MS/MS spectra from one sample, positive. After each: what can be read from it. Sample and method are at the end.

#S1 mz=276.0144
51.9329 2
63.9661 2
63.9816 2
106.9785 2
109.0286 9 C6H5O2+
110.0363 4
166.9858 3
167.9936 82 C7H6NS2+
169.9892 4
220.7840 8
220.7979 8
276.0145 100 C13H10NO2S2+ (precursor)
Annotation: Best ion formula, uncertain: C13H10NO2S2+. Class: Benzothiazoles. Estimated probability 0.58. RT = 11.8 min.
Structure candidates for C13H9NO2S2 [M+H]+, most likely first: 25% 2-(1,3-benzothiazol-2-ylsulfanyl)benzene-1,4-diol, Oc1ccc(O)c(Sc2nc3ccccc3s2)c1; 75% other

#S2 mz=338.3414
57.0706 16 C4H9+
69.0706 20 C5H9+
71.0862 15 C5H11+
81.0705 16 C6H9+
83.0861 27 C6H11+
95.0860 17 C7H11+
97.1016 25 C7H13+
100.0761 9 C5H10NO+
109.1015 11 C8H13+
111.1171 14 C8H15+
114.0916 10 C6H12NO+
121.1014 11 C9H13+
123.1170 7 C9H15+
135.1169 13 C10H15+
149.1325 10 C11H17+
303.3044 18 C22H39+
321.3151 26 C22H41O+
338.3416 100 C22H44NO+ (precursor)
Annotation: Likely formula C22H43NO ([M+H]+, ion C22H44NO+). Class: Fatty Acyls. Estimated probability 0.96. RT = 11.8 min

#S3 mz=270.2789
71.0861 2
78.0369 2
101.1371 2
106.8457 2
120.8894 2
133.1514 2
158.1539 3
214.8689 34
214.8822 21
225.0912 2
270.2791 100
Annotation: Best ion formula, uncertain: C17H36NO+. A better scan would help confirm this. RT = 11.8 min

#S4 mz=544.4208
51.9278 16
54.9199 20
71.0864 30 C5H11+
74.0971 38
81.0704 25 C6H9+
83.0861 23 C6H11+
88.9838 19
93.0703 21 C7H9+
95.0859 38 C7H11+
106.1320 19
109.1014 30 C8H13+
121.1010 20 C9H13+
125.0963 34 C8H13O+
165.8937 20
277.2155 100
301.7005 68
309.2426 65 C19H33O3+
Annotation: Best ion formula, uncertain: C30H58NO7+. Estimated probability 0.51. RT = 11.8 min

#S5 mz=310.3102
57.0706 4 C4H9+
67.0549 2 C5H7+
69.0705 5 C5H9+
71.0861 3 C5H11+
72.0451 8 C3H6NO+
81.0704 4 C6H9+
83.0861 7 C6H11+
95.0859 3 C7H11+
97.1015 7 C7H13+
111.1171 3 C8H15+
114.0915 4 C6H12NO+
128.1071 3 C7H14NO+
142.1226 3 C8H16NO+
228.2320 21 C14H30NO+
275.2734 3 C20H35+
293.2837 5 C20H37O+
301.6880 3
310.3101 100 C20H40NO+ (precursor)
Annotation: Tentatively the lipid FA 20:1 amide (C20H39NO, [M+H]+). Estimated probability 0.51. RT = 11.8 min

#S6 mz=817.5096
63.0574 6
99.0041 6
128.8261 6
217.1881 60
217.2015 28
301.6931 18
353.2672 13 C19H38NaO4+
372.9982 6
373.8327 7
493.7857 6
579.2844 10 C27H47O11S+
591.4955 100
817.5060 7 C41H78NaO12S+ (precursor)
Annotation: Tentatively the lipid SQDG 32:0 (C41H78O12S, [M+Na]+). A better scan would help confirm this. Estimated probability 0.63. RT = 11.9 min

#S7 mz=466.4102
57.0706 21 C4H9+
71.0862 27 C5H11+
76.0469 5
83.0862 7 C6H11+
85.1018 15 C6H13+
89.0602 89
97.1014 6 C7H13+
130.0864 9
133.0860 52
177.1120 12
215.2469 100
239.1490 33 C10H23O6+
299.2956 5
301.6846 8
301.7044 8
346.3106 6
406.3312 5
449.3838 51 C25H53O6+
Annotation: Composition C25H56NO6+; not identified further. Class: Organooxygen compounds. Estimated probability 0.96. RT = 11.9 min

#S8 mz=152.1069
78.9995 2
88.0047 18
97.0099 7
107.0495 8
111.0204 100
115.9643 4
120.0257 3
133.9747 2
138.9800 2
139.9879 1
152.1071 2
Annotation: Best ion formula, uncertain: C9H14NO+. Much of the strong signal is not assigned to this ion. RT = 11.9 min

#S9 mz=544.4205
56.9378 18
74.0971 44
81.0705 23 C6H9+
83.0862 26 C6H11+
93.0703 41 C7H9+
95.0861 37 C7H11+
109.1016 38 C8H13+
109.8842 18
155.1070 24 C9H15O2+
165.1280 21 C11H17O+
187.8798 19
211.9812 17
262.1768 21
277.2155 100
301.7002 75
309.2425 62 C19H33O3+
Annotation: Best ion formula, uncertain: C30H58NO7+. Estimated probability 0.51. RT = 11.9 min

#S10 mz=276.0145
109.0286 7 C6H5O2+
166.9858 7
167.9936 90 C7H6NS2+
169.9893 4
237.0054 2
248.8412 2
276.0146 100 C13H10NO2S2+ (precursor)
Annotation: Best ion formula, uncertain: C13H10NO2S2+. Class: Benzothiazoles. Estimated probability 0.58. RT = 12.0 min.
Structure candidates for C13H9NO2S2 [M+H]+, most likely first: 25% 2-(1,3-benzothiazol-2-ylsulfanyl)benzene-1,4-diol, Oc1ccc(O)c(Sc2nc3ccccc3s2)c1; 75% other

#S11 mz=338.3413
57.0706 15 C4H9+
69.0706 20 C5H9+
71.0862 13 C5H11+
81.0705 14 C6H9+
83.0861 27 C6H11+
85.1018 9 C6H13+
95.0860 17 C7H11+
97.1016 25 C7H13+
109.1015 11 C8H13+
111.0808 9 C7H11O+
111.1171 13 C8H15+
114.0916 11 C6H12NO+
121.1013 10 C9H13+
135.1169 14 C10H15+
149.1324 10 C11H17+
303.3044 19 C22H39+
321.3151 28 C22H41O+
338.3415 100 C22H44NO+ (precursor)
Annotation: Likely formula C22H43NO ([M+H]+, ion C22H44NO+). Class: Fatty Acyls. Estimated probability 0.95. RT = 12.0 min

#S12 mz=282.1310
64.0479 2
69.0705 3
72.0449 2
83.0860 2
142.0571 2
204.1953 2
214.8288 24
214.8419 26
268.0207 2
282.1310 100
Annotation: Fragments with one fitting formula: 83.0860 C6H11+, 72.0449 C3H6NO+. RT = 12.0 min

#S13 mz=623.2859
66.9416 3
301.6859 8
301.7077 5
361.8007 3
435.2183 4
463.2131 8
477.2287 11 C30H29N4O2+
545.2543 19 C34H33N4O3+
545.6411 3
546.7892 3
547.2710 3 C34H35N4O3+
550.2584 5
563.2689 3
564.2723 29
573.2482 5
598.7540 3
605.2761 12 C36H37N4O5+
623.2863 100 C36H39N4O6+ (precursor)
Annotation: Likely formula C36H38N4O6 ([M+H]+, ion C36H39N4O6+). Class: Tetrapyrroles and derivatives. Estimated probability 0.77. RT = 12.1 min.
Structure candidates for C36H38N4O6 [M+H]+, most likely first: 35% CCC1=C(C)C(=O)NC1=Cc1[nH]c(C#CC#Cc2[nH]c(C=C3NC(=O)C(C)=C3CC)c(C)c2CCC(=O)O)c(CCC(=O)O)c1C; 3% C=Cc1c(C)c2cc3nc(c(CC(=O)OC)c4nc(cc5[nH]c(cc1[nH]2)c(C)c5CC)C(C)=C4C(=O)O)C(=CCC(=O)OC)C3C; 62% other

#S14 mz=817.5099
79.8712 4
162.0019 5
214.9692 94
214.9822 19
260.2062 4
270.2008 4
295.9378 5
301.6978 18
353.2667 21 C19H38NaO4+
559.2232 5
579.2828 11
589.4814 4 C35H66NaO5+
591.4956 100
627.2648 4
664.5084 4
Annotation: Tentatively the lipid SQDG 32:0 (C41H78O12S, [M+Na]+). A better scan would help confirm this. Estimated probability 0.64. RT = 12.1 min

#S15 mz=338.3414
57.0707 14 C4H9+
69.0706 21 C5H9+
71.0862 11 C5H11+
81.0705 14 C6H9+
83.0861 24 C6H11+
95.0860 16 C7H11+
97.1016 26 C7H13+
100.0761 9 C5H10NO+
109.1016 10 C8H13+
111.1171 13 C8H15+
114.0916 9 C6H12NO+
121.1013 10 C9H13+
135.1169 13 C10H15+
149.1326 9 C11H17+
256.2635 9 C16H34NO+
303.3044 18 C22H39+
321.3151 27 C22H41O+
338.3415 100 C22H44NO+ (precursor)
Annotation: Likely formula C22H43NO ([M+H]+, ion C22H44NO+). Class: Fatty Acyls. Estimated probability 0.96. RT = 12.1 min

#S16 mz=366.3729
57.0705 10 C4H9+
69.0705 16 C5H9+
71.0861 11 C5H11+
81.0704 9 C6H9+
83.0862 20 C6H11+
95.0859 10 C7H11+
97.1015 18 C7H13+
109.1014 9 C8H13+
111.1169 10 C8H15+
121.1010 8 C9H13+
135.1168 9 C10H15+
149.1323 8 C11H17+
220.9800 8
220.9957 12
284.2950 19 C18H38NO+
331.3359 10 C24H43+
349.3462 22 C24H45O+
366.3728 100 C24H48NO+ (precursor)
Annotation: Likely formula C24H47NO ([M+H]+, ion C24H48NO+). Class: Fatty Acyls. Estimated probability 0.92. RT = 12.1 min

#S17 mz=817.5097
62.0721 3
106.0043 3
127.9116 4
170.9458 3
275.1055 4
301.6939 18
353.2669 19 C19H38NaO4+
474.6573 4
522.0682 4
567.7137 4
579.2801 13
591.4951 100
661.0800 4
817.5036 7 C41H78NaO12S+ (precursor)
Annotation: Tentatively the lipid SQDG 32:0 (C41H78O12S, [M+Na]+). Estimated probability 0.66. RT = 12.2 min

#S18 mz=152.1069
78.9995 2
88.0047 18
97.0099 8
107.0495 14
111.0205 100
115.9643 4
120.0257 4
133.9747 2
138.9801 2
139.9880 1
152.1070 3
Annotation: Best ion formula, uncertain: C9H14NO+. Much of the strong signal is not assigned to this ion. RT = 12.2 min

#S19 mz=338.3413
57.0706 14 C4H9+
69.0705 18 C5H9+
71.0862 11 C5H11+
81.0704 13 C6H9+
83.0861 25 C6H11+
85.1017 7 C6H13+
95.0860 15 C7H11+
97.1016 25 C7H13+
100.0761 7 C5H10NO+
109.1015 10 C8H13+
111.1172 12 C8H15+
114.0916 9 C6H12NO+
121.1014 8 C9H13+
135.1168 11 C10H15+
149.1325 8 C11H17+
303.3045 16 C22H39+
321.3149 25 C22H41O+
338.3414 100 C22H44NO+ (precursor)
Annotation: Likely formula C22H43NO ([M+H]+, ion C22H44NO+). Class: Fatty Acyls. Estimated probability 0.95. RT = 12.2 min

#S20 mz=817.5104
124.0696 3
147.9435 3
148.9662 2
226.8193 3
249.0031 3
301.6956 13
353.2666 10 C19H38NaO4+
354.8328 3
516.7445 3
579.2825 12 C25H48NaO11S+
583.8722 3
591.4952 100
712.7639 3
743.2443 3
817.5050 8 C41H78NaO12S+ (precursor)
Annotation: Tentatively the lipid SQDG 32:0 (C41H78O12S, [M+Na]+). Estimated probability 0.67. RT = 12.3 min

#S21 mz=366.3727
57.0706 10 C4H9+
69.0706 18 C5H9+
71.0862 8 C5H11+
81.0704 12 C6H9+
83.0861 15 C6H11+
95.0859 11 C7H11+
97.1015 21 C7H13+
109.1015 9 C8H13+
111.1170 9 C8H15+
114.0917 6 C6H12NO+
121.1013 6 C9H13+
135.1168 8 C10H15+
149.1323 7 C11H17+
284.2947 20 C18H38NO+
301.7022 7
331.3362 9 C24H43+
349.3459 27
366.3730 100 C24H48NO+ (precursor)
Annotation: Composition C24H48NO+; not identified further. Class: Fatty Acyls. Estimated probability 1.00. RT = 12.3 min

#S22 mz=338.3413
57.0706 12 C4H9+
69.0705 18 C5H9+
71.0862 10 C5H11+
81.0704 11 C6H9+
83.0861 23 C6H11+
95.0860 13 C7H11+
97.1016 23 C7H13+
109.1015 9 C8H13+
111.0807 7 C7H11O+
111.1171 11 C8H15+
114.0916 8 C6H12NO+
121.1013 8 C9H13+
135.1168 11 C10H15+
149.1325 8 C11H17+
256.2634 8 C16H34NO+
303.3044 16 C22H39+
321.3151 24 C22H41O+
338.3414 100 C22H44NO+ (precursor)
Annotation: Likely formula C22H43NO ([M+H]+, ion C22H44NO+). Class: Fatty Acyls. Estimated probability 0.95. RT = 12.5 min

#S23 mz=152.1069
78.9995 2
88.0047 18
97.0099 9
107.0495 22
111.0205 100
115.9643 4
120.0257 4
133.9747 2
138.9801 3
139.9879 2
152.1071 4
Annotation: Best ion formula, uncertain: C9H14NO+. Much of the strong signal is not assigned to this ion. RT = 12.6 min

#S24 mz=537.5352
69.9098 1
99.0928 1
124.0460 1
215.8450 4
215.8579 20
264.2567 1
281.2948 30 C18H37N2+
282.2788 100 C18H36NO+
299.3053 26 C18H39N2O+
301.6992 3
310.3119 2
374.1620 1
519.5224 2
537.5343 18 C34H69N2O2+ (precursor)
Annotation: [M+H]+ of C34H68N2O2; probably N-[2-(hexadecanoylamino)ethyl]hexadecanamide, CCCCCCCCCCCCCCCC(=O)NCCNC(=O)CCCCCCCCCCCCCCC or a near isomer. Class: Fatty Acyls. Estimated probability 0.71. RT = 12.6 min.
Structure candidates for C34H68N2O2 [M+H]+, most likely first: 71% N-[2-(hexadecanoylamino)ethyl]hexadecanamide, CCCCCCCCCCCCCCCC(=O)NCCNC(=O)CCCCCCCCCCCCCCC; 4% 2-hexyl-N-[2-(2-hexyldecanoylamino)ethyl]decanamide, CCCCCCCCC(CCCCCC)C(=O)NCCNC(=O)C(CCCCCC)CCCCCCCC; 25% other

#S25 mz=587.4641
67.0694 1
70.9410 1
96.0781 1
164.8578 1
171.0766 1
180.2187 1
301.6980 4
305.2083 38 C17H30NaO3+
333.2397 1
530.2574 1
558.9847 1
587.4651 100 C35H64NaO5+ (precursor)
Annotation: Best ion formula, uncertain: C35H64NaO5+. RT = 12.6 min

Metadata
Species named by the depositors: Synechococcus and Environmental
Acquired on: Q-Exactive HF
Preparation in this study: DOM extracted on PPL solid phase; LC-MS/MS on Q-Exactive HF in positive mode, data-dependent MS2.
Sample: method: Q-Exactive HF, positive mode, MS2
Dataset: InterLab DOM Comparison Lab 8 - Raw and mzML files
